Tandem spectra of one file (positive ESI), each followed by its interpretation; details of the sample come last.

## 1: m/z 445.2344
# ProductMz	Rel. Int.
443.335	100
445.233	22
Ion formula probably C20H39NaO7P+. This scan alone may not settle the call. Some main peaks are unassigned, so the spectrum may be mixed. RT 5.0 min.

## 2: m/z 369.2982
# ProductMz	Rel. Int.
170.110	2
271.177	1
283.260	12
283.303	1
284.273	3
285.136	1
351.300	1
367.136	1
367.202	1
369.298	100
Ion formula probably C22H41O4+. This scan alone may not settle the call. Confidence 0.74. RT 5.1 min.
Fragment ions: m/z 369.298 C22H41O4+ precursor; m/z 283.260 C18H35O2+

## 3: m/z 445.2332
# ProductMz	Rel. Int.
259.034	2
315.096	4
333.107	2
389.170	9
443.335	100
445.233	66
Ion formula probably C20H39NaO7P+. Some main peaks are unassigned, so the spectrum may be mixed. RT 4.9 min.

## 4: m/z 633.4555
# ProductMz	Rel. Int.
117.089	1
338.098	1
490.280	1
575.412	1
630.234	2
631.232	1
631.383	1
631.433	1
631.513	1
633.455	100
Ion formula probably C32H66NaO10+. Another ion of the same compound would help confirm this. RT 5.0 min.

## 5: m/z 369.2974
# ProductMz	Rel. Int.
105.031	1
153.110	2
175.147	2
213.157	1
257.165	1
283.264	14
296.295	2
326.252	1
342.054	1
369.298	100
Ion formula probably C22H41O4+. This scan alone may not settle the call. Confidence 0.69. RT 5.1 min.
Fragment ions: m/z 369.298 C22H41O4+ precursor; m/z 283.264 C18H35O2+; m/z 175.147 C13H19+

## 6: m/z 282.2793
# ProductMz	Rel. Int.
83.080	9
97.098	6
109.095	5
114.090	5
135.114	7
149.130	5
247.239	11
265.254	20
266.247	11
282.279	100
A weak lead: FA 18:1 amide, C18H35NO, [M+H]+. RT 5.2 min.

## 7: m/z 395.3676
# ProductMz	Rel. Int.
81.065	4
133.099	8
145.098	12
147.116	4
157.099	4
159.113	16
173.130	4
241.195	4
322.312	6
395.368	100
Ion formula probably C29H47+. RT 5.1 min.

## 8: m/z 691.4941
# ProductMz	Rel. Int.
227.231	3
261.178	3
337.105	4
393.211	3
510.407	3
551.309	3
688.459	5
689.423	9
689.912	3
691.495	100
No formula scored well. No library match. RT 5.1 min.

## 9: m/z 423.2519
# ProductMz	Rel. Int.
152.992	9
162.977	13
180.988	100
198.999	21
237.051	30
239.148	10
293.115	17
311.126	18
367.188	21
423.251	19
Likely dibutyl 2-dibutoxyphosphorylbutanedioate, CCCCOC(=O)CC(C(=O)OCCCC)P(=O)(OCCCC)OCCCC (C20H39O7P, [M+H]+). Confidence 0.76. RT 5.0 min.
Chance of each structure for C20H39O7P [M+H]+: 0.76 dibutyl 2-dibutoxyphosphorylbutanedioate, CCCCOC(=O)CC(C(=O)OCCCC)P(=O)(OCCCC)OCCCC; 0.24 other
Fragment ions: m/z 423.251 C20H40O7P+ precursor; m/z 367.188 C16H32O7P+; m/z 311.126 C12H24O7P+; m/z 293.115 C12H22O6P+; m/z 237.051 C8H14O6P+; m/z 198.999 C4H8O7P+; m/z 180.988 C4H6O6P+; m/z 162.977 C4H4O5P+

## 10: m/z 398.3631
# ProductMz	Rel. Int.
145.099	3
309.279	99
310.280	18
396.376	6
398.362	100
Ion formula probably C24H48NO3+. This scan alone may not settle the call. Confidence 0.73. RT 5.3 min.
Fragment ions: m/z 398.362 C24H48NO3+ precursor; m/z 309.279 C20H37O2+

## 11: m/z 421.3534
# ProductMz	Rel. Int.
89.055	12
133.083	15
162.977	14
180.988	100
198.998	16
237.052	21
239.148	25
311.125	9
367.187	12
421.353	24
The ion is C23H49O6+. This scan alone may not settle the call. Some main peaks are unassigned, so the spectrum may be mixed. RT 4.9 min.

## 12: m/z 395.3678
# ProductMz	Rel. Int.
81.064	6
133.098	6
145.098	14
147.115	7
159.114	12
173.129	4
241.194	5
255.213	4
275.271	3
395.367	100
Ion formula probably C29H47+. This scan alone may not settle the call. RT 5.2 min.

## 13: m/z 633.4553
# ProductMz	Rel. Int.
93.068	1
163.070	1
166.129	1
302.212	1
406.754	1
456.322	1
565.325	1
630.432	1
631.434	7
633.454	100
Ion formula probably C32H66NaO10+. Another ion of the same compound would help confirm this. RT 5.0 min.

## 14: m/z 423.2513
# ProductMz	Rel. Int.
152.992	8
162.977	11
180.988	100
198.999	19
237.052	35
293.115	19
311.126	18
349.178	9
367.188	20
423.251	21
Likely dibutyl 2-dibutoxyphosphorylbutanedioate, CCCCOC(=O)CC(C(=O)OCCCC)P(=O)(OCCCC)OCCCC (C20H39O7P, [M+H]+). Confidence 0.76. RT 4.9 min.
Chance of each structure for C20H39O7P [M+H]+: 0.76 dibutyl 2-dibutoxyphosphorylbutanedioate, CCCCOC(=O)CC(C(=O)OCCCC)P(=O)(OCCCC)OCCCC; 0.24 other
Fragment ions: m/z 423.251 C20H40O7P+ precursor; m/z 367.188 C16H32O7P+; m/z 349.178 C16H30O6P+; m/z 311.126 C12H24O7P+; m/z 293.115 C12H22O6P+; m/z 237.052 C8H14O6P+; m/z 198.999 C4H8O7P+; m/z 180.988 C4H6O6P+; m/z 162.977 C4H4O5P+

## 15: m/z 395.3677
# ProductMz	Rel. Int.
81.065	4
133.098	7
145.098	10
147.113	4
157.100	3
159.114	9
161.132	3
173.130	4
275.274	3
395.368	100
Ion formula probably C29H47+. This scan alone may not settle the call. RT 5.1 min.

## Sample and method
Source: Homo sapiens
Acquired on: maXis
Clinical group: healthy
Material: skin
Title: DrugMetabolism
